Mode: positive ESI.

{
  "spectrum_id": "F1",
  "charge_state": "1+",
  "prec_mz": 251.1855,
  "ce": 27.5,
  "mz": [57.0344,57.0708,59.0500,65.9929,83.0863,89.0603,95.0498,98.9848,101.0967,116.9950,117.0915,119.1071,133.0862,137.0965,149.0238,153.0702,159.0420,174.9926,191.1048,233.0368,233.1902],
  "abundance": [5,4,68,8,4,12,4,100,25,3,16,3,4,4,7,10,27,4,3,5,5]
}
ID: Likely formula C12H26O5 ([M+H]+, ion C12H27O5+). The spectrum may be mixed. Elutes at 21.9 min.

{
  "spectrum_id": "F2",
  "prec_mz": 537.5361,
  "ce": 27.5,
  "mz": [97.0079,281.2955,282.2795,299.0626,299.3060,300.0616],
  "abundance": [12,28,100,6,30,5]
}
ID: [M+H]+ of C34H68N2O2; probably N-[2-(hexadecanoylamino)ethyl]hexadecanamide, CCCCCCCCCCCCCCCC(=O)NCCNC(=O)CCCCCCCCCCCCCCC or a near isomer. Elutes at 21.9 min.
Ranked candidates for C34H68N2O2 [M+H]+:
  N-[2-(hexadecanoylamino)ethyl]hexadecanamide, CCCCCCCCCCCCCCCC(=O)NCCNC(=O)CCCCCCCCCCCCCCC (0.72)
  2-hexyl-N-[2-(2-hexyldecanoylamino)ethyl]decanamide, CCCCCCCCC(CCCCCC)C(=O)NCCNC(=O)C(CCCCCC)CCCCCCCC (0.04)
  other (0.24)
Peak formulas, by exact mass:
  281.2955 C18H37N2+
  282.2795 C18H36NO+
  299.3060 C18H39N2O+

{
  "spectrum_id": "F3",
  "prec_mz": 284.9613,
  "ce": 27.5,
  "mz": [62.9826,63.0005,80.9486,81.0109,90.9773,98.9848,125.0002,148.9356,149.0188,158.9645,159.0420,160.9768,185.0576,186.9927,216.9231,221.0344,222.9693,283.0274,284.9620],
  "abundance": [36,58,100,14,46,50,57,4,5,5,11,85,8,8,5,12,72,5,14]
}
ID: Tris(2-chloroethyl) phosphate, O=P(OCCCl)(OCCCl)OCCCl; C6H12Cl3O4P, [M+H]+. No standard was run. Elutes at 21.9 min.
Ranked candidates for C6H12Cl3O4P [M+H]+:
  Tris(2-chloroethyl) phosphate, O=P(OCCCl)(OCCCl)OCCCl (0.99)
  other (0.01)

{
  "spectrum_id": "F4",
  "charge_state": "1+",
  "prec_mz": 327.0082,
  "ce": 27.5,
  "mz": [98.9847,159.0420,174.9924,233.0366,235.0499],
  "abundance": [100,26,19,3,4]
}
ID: Ion formula probably C9H19Cl3O4P+. Elutes at 21.9 min.

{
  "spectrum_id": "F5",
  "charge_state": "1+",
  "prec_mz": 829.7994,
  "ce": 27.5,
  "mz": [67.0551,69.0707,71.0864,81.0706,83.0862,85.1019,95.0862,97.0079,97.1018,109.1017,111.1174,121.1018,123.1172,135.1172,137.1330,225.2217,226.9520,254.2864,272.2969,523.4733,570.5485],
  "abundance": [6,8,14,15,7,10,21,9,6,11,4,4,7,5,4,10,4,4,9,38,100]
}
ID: Small ions: 135.1172 C10H15+, 123.1172 C9H15+, 109.1017 C8H13+, 97.1018 C7H13+, 95.0862 C7H11+, 85.1019 C6H13+, 83.0862 C6H11+, 81.0706 C6H9+. Elutes at 21.8 min.

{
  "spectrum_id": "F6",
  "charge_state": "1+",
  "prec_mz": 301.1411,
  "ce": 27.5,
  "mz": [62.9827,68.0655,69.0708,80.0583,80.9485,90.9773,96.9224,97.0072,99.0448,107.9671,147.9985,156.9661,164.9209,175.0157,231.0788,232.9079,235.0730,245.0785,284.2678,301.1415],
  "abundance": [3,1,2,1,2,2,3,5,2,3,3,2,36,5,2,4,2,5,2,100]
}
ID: Ion formula probably C16H22NaO4+. This scan alone may not settle the call. Elutes at 21.8 min.

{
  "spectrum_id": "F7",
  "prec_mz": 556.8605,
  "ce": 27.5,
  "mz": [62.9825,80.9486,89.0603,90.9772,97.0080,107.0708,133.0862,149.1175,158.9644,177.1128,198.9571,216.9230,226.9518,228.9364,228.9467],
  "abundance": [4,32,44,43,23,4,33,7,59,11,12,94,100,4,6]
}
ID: Reads as inorganic or metal-containing ion. Elutes at 21.9 min.

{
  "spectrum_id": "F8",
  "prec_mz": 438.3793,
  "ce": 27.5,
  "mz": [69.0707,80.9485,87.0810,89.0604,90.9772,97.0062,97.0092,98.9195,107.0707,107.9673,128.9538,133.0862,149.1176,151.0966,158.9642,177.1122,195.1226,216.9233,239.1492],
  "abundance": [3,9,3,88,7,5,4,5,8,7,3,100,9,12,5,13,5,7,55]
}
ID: Likely formula C23H48O6 ([M+NH4]+, ion C23H52NO6+). Likely class: Organooxygen compounds. Elutes at 21.9 min.
Ranked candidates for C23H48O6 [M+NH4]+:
  2-[2-[2-[2-(2-tridecoxyethoxy)ethoxy]ethoxy]ethoxy]ethanol, CCCCCCCCCCCCCOCCOCCOCCOCCOCCO (0.13)
  CCCCCCCCCCCC(C)OCCOCCOCCOCCOCCO (in silico) (0.08)
  CCCCCCCC(CCCCC)OCCOCCOCCOCCOCCO (0.03)
  other (0.76)
Peak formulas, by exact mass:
  107.0707 C4H11O3+
  149.1176 C7H17O3+
  151.0966 C6H15O4+
  195.1226 C8H19O5+
  239.1492 C10H23O6+

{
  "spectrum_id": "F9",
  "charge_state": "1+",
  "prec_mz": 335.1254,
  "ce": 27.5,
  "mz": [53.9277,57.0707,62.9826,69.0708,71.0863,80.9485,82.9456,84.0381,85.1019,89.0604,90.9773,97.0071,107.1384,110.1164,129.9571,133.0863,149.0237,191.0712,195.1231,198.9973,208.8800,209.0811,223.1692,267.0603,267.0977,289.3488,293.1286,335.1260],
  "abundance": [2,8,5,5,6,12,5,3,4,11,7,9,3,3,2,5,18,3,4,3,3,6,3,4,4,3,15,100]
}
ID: Composition C19H20NaO4+; not identified further. This ion alone may not settle the call. Elutes at 21.9 min.

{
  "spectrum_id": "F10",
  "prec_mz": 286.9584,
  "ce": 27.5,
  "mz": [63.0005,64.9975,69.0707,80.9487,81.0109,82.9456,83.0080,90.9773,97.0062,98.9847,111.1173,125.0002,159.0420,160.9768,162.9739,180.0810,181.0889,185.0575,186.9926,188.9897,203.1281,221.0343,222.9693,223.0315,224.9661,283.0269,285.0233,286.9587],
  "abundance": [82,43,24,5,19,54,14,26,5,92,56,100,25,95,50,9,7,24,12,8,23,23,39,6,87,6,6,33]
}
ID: Composition C6H13Cl3O4P+; not identified further. The selected precursor is its M+2 isotope peak. Elutes at 21.9 min.

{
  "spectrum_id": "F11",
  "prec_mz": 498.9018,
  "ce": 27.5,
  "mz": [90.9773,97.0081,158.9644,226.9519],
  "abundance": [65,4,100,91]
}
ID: Reads as salt cluster ion (C7H3O10F6Na6+). Elutes at 21.9 min.

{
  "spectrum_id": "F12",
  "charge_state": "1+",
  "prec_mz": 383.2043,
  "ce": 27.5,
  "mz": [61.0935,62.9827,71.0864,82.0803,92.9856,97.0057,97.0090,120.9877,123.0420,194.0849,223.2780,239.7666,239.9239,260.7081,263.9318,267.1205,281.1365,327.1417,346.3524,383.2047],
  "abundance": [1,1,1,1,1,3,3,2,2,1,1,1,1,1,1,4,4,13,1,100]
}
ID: [M+Na]+ of C18H32O7; best candidate, uncertain: Tributyl citrate, CCCCOC(=O)CC(O)(CC(=O)OCCCC)C(=O)OCCCC. Likely class: Carboxylic acids and derivatives. Elutes at 21.9 min.
Ranked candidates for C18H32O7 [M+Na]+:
  Tributyl citrate, CCCCOC(=O)CC(O)(CC(=O)OCCCC)C(=O)OCCCC (0.59)
  tris(2-methylpropyl) 2-hydroxypropane-1,2,3-tricarboxylate, CC(C)COC(=O)CC(O)(CC(=O)OCC(C)C)C(=O)OCC(C)C (0.07)
  other (0.34)
Peak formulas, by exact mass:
  71.0864 C5H11+
  123.0420 C5H8NaO2+
  267.1205 C12H20NaO5+
  281.1365 C13H22NaO5+
  327.1417 C14H24NaO7+ (loss of C4H8)
  383.2047 C18H32NaO7+ precursor

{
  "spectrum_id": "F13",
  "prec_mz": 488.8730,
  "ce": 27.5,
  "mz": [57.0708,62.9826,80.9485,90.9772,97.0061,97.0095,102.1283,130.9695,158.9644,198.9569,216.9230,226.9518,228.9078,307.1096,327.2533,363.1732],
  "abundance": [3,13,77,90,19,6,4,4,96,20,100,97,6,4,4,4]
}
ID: Reads as inorganic or metal-containing ion. Elutes at 22.0 min.

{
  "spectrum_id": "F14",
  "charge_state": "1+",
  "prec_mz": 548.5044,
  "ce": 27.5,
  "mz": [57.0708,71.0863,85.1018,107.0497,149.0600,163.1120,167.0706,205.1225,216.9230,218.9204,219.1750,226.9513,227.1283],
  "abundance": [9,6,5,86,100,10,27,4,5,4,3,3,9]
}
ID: [M+NH4]+ of C35H62O3; probably Irganox 1076, CCCCCCCCCCCCCCCCCCOC(=O)CCc1cc(C(C)(C)C)c(O)c(C(C)(C)C)c1 or a near isomer. Elutes at 21.9 min.
Ranked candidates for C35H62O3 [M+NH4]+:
  Irganox 1076, CCCCCCCCCCCCCCCCCCOC(=O)CCc1cc(C(C)(C)C)c(O)c(C(C)(C)C)c1 (0.83)
  other (0.17)
Peak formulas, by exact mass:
  57.0708 C4H9+
  71.0863 C5H11+
  85.1018 C6H13+
  107.0497 C7H7O+
  149.0600 C9H9O2+
  163.1120 C11H15O+
  167.0706 C9H11O3+
  205.1225 C13H17O2+

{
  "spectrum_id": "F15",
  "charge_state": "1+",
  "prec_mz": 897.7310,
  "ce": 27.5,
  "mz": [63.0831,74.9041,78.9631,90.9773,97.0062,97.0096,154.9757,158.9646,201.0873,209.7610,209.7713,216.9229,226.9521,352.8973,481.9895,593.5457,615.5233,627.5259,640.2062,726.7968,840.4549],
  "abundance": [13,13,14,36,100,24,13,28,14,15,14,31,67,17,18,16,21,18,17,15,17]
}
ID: Composition C55H102KO6+; not identified further. This ion alone may not settle the call. Much of the strong signal is not assigned to this ion. Elutes at 21.8 min.

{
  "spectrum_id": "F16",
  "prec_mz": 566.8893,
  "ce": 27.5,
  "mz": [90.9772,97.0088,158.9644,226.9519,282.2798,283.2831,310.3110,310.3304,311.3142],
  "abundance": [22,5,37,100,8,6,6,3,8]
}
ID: Reads as salt cluster ion (C8O8F12Na5+). Elutes at 21.9 min.

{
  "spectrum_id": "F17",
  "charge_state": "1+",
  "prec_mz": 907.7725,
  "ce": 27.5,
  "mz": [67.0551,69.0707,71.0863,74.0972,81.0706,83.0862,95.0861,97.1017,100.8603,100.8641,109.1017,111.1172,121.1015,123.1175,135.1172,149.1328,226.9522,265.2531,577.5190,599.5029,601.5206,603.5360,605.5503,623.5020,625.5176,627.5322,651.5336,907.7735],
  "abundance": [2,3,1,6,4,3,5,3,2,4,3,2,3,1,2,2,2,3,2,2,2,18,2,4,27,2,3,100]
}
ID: Likely formula C57H104O6 ([M+Na]+, ion C57H104NaO6+). Elutes at 21.8 min.
Peak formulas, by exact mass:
  67.0551 C5H7+
  69.0707 C5H9+
  71.0863 C5H11+
  81.0706 C6H9+
  83.0862 C6H11+
  95.0861 C7H11+
  97.1017 C7H13+
  109.1017 C8H13+
  111.1172 C8H15+
  121.1015 C9H13+
  123.1175 C9H15+
  135.1172 C10H15+
  149.1328 C11H17+
  265.2531 C18H33O+
  599.5029 C37H68NaO4+
  601.5206 C39H69O4+
  623.5020 C39H68NaO4+
  625.5176 C39H70NaO4+
  627.5322 C39H72NaO4+
  651.5336 C41H72NaO4+
  907.7735 C57H104NaO6+ precursor

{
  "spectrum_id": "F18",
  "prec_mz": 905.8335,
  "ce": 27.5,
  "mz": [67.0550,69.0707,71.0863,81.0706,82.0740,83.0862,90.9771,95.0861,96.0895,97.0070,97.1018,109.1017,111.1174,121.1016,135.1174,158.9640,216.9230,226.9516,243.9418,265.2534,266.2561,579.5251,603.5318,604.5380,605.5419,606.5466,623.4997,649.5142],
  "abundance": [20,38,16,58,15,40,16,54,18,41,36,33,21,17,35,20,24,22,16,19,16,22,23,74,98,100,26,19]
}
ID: Small ions: 135.1174 C10H15+, 121.1016 C9H13+, 111.1174 C8H15+, 109.1017 C8H13+, 97.1018 C7H13+, 95.0861 C7H11+, 83.0862 C6H11+, 81.0706 C6H9+. Elutes at 21.9 min.

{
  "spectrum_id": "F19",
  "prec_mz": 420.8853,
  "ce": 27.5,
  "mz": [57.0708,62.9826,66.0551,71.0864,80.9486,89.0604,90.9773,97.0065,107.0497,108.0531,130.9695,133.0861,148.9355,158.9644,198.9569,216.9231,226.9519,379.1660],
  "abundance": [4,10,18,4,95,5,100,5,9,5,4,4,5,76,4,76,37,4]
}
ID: Reads as inorganic or metal-containing ion. Elutes at 21.9 min.

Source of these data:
Organism: Homo sapiens
Mass spectrometer: Thermo Q Exactive Orbitrap
Method: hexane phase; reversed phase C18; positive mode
Time: day 6
Treatment: adipogenic differentiation cocktail
Strain: TERT-hWA
Extract: hexane phase
Material: Adipocyte spheroids
Data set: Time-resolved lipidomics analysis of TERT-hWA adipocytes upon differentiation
